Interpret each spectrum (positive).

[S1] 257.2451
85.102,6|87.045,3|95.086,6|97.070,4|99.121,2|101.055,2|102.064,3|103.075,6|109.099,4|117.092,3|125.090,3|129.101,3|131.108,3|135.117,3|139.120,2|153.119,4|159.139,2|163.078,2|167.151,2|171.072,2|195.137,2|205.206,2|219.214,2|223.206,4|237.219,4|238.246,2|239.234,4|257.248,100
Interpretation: Mass differences fit H2O to 239.234. Retention 454 s.

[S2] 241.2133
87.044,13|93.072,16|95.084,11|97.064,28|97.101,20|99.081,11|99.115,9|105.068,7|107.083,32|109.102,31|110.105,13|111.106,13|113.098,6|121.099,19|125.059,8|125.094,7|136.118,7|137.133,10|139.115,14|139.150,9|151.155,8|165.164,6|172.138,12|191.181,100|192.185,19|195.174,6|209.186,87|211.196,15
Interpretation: Mass differences fit CH4O to 209.186. By mass alone: 99.115 C7H15+. Retention 456 s.

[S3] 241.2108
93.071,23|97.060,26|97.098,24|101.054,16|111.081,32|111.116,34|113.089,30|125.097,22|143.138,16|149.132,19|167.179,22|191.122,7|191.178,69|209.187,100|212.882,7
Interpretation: Unassigned. Retention 457 s.

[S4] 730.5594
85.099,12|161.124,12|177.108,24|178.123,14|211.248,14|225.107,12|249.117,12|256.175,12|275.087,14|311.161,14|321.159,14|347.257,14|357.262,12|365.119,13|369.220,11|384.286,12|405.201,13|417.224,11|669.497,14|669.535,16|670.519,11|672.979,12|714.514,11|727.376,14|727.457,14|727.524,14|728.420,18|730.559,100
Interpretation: Ion formula probably C37H80NO12+. A better scan would help confirm this. Retention 458 s.

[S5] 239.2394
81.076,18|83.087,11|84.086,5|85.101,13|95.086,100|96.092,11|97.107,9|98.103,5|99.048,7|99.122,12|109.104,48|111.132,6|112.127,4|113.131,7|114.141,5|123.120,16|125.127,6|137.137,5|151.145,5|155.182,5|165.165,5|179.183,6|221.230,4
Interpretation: Unknown. Retention 460 s.

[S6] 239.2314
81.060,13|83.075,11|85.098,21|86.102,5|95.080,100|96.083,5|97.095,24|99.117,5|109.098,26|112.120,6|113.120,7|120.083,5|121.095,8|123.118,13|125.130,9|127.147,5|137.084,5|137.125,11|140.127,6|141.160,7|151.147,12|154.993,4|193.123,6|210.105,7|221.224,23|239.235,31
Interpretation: No annotation. Retention 461 s.

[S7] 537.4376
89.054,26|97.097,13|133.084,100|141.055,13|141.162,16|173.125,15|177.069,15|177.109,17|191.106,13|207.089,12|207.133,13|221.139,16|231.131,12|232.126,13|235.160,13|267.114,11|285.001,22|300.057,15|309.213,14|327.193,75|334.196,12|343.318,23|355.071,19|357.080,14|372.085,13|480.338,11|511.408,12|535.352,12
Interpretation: Ion formula C29H61O8+; adduct and structure open. A better scan would help confirm this. Retention 463 s.

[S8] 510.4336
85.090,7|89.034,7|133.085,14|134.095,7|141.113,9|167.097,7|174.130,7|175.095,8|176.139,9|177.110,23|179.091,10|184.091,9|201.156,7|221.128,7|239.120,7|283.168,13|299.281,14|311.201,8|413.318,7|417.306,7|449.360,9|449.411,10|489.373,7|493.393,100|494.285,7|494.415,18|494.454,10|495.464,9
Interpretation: Ion formula probably C27H60NO7+. A better scan would help confirm this. Retention 464 s.

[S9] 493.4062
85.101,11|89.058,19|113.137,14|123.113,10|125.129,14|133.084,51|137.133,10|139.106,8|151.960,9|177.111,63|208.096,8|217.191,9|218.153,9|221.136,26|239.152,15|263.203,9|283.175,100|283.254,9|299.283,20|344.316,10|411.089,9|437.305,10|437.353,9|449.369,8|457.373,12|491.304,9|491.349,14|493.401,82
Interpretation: Formula candidates: C27H57O7+ 0.12. By mass alone: 137.133 C10H17+, 89.058 C4H9O2+, 85.101 C6H13+. Possible markers: 89.058 (polyethylene glycol unit). Retention 464 s.

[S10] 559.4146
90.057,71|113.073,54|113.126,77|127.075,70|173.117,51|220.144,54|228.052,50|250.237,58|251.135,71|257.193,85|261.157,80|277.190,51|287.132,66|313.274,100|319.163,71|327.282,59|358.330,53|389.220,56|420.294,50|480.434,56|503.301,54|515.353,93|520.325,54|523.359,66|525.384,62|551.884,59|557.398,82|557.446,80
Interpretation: Ion formula probably C29H60NaO8+. This ion alone may not settle the call. Retention 465 s.

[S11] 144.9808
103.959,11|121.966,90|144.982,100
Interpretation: Reads as inorganic or metal-containing ion. Confidence 0.80. Retention 466 s.

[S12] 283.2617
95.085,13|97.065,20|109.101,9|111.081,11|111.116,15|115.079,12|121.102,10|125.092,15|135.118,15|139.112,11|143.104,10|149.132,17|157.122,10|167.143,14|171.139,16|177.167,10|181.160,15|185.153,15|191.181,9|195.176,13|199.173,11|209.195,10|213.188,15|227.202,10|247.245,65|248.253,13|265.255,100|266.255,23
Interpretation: Ion formula C18H35O2+; adduct and structure open. A better scan would help confirm this. Retention 467 s.

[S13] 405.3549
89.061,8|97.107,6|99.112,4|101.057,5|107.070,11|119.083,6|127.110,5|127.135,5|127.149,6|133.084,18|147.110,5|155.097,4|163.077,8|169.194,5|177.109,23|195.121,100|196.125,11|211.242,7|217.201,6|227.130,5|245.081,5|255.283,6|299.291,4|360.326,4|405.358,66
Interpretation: Tentatively 2-[2-[2-(2-pentadecoxyethoxy)ethoxy]ethoxy]ethanol, CCCCCCCCCCCCCCCOCCOCCOCCOCCO or a related isomer (C23H48O5, [M+H]+). A better scan would help confirm this. Confidence 0.58. Retention 467 s.
Candidates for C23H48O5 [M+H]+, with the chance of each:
  2-[2-[2-(2-pentadecoxyethoxy)ethoxy]ethoxy]ethanol, CCCCCCCCCCCCCCCOCCOCCOCCOCCO 0.58
  not listed 0.42
Annotated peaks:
  405.358 = C23H49O5+ (precursor)
  299.291 = C19H39O2+
  211.242 = C15H31+
  195.121 = C8H19O5+
  169.194 = C12H25+
  127.149 = C9H19+
  127.110 = C8H15O+
  107.070 = C4H11O3+

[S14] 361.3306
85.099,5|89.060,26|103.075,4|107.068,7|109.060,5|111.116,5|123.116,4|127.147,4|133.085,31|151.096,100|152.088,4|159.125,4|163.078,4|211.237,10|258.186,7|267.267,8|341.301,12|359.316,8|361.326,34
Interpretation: Tentatively 2-[2-(2-pentadecoxyethoxy)ethoxy]ethanol, CCCCCCCCCCCCCCCOCCOCCOCCO or a related isomer (C21H44O4, [M+H]+). Confidence 0.63. Retention 467 s.
Candidates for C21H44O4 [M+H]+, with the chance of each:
  2-[2-(2-pentadecoxyethoxy)ethoxy]ethanol, CCCCCCCCCCCCCCCOCCOCCOCCO 0.63
  not listed 0.37
Annotated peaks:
  361.326 = C21H45O4+ (precursor)
  267.267 = C18H35O+
  151.096 = C6H15O4+
  127.147 = C9H19+
  123.116 = C9H15+
  111.116 = C8H15+
  103.075 = C5H11O2+

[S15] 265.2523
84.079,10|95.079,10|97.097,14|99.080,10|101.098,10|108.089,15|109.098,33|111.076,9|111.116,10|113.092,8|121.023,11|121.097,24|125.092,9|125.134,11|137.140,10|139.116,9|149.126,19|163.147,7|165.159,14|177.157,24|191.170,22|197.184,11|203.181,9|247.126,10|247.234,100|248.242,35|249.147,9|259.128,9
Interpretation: By mass alone: 111.116 C8H15+. Retention 468 s.

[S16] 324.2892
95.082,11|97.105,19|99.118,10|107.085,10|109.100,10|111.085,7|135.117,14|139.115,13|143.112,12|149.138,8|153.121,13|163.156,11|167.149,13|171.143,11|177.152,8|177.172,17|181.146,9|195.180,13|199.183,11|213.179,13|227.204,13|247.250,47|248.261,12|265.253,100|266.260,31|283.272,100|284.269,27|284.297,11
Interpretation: Ion formula C20H38NO2+; adduct and structure open. Some main peaks are unassigned, so the spectrum may be mixed. Retention 469 s.

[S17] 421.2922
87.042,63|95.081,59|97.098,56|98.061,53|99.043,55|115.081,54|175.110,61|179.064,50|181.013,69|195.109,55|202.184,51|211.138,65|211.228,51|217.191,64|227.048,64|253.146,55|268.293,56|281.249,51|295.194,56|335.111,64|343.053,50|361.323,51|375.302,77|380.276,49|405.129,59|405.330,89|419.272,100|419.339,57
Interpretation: Ion formula C23H42NaO5+; adduct and structure open. This ion alone may not settle the call. Some main peaks are unassigned, so the spectrum may be mixed. Retention 469 s.

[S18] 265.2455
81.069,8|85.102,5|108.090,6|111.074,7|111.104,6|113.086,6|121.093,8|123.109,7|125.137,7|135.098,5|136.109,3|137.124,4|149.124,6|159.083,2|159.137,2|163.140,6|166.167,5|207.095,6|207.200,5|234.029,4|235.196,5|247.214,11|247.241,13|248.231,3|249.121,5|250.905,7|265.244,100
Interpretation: No confident match or formula. Retention 469 s.

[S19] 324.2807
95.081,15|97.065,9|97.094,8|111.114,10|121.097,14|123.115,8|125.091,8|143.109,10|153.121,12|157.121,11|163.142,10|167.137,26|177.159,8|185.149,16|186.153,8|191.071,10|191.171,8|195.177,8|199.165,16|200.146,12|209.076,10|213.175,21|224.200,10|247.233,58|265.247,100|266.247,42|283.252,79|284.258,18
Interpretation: By mass alone: 97.065 C6H9O+. Retention 470 s.

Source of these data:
Species: Homo sapiens
Mass spectrometer: maXis
Preparation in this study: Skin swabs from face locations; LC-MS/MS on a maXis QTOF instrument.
This injection: time: end of washout, week 4; treatment: no cleanser (washout, water only); material: facial skin swab
Dataset: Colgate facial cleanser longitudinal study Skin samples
